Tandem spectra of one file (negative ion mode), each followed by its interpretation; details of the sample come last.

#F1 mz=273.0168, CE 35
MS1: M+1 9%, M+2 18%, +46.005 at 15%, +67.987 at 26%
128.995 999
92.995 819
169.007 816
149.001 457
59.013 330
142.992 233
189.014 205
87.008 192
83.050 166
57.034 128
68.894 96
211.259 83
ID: Unassigned. RT 7.7 min.

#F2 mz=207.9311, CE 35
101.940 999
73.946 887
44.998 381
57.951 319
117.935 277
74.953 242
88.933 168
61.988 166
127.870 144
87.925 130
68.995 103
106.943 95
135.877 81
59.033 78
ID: Likely inorganic or metal-containing ion. RT 7.7 min.

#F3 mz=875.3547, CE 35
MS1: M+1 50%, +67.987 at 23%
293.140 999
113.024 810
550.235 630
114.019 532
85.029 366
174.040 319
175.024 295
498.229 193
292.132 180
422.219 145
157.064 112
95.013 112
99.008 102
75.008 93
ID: Unassigned. RT 7.7 min.

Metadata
Organism: Homo sapiens
Acquired on: Thermo Orbitrap Fusion Lumos Tribrid
Study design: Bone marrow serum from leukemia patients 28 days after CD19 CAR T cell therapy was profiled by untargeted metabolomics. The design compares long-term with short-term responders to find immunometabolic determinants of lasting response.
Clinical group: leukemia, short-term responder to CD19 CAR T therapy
Treatment: CD19 CAR T cell therapy
Material: bone marrow serum
Time: day 28 after CAR T infusion
Method: reversed-phase negative
Project: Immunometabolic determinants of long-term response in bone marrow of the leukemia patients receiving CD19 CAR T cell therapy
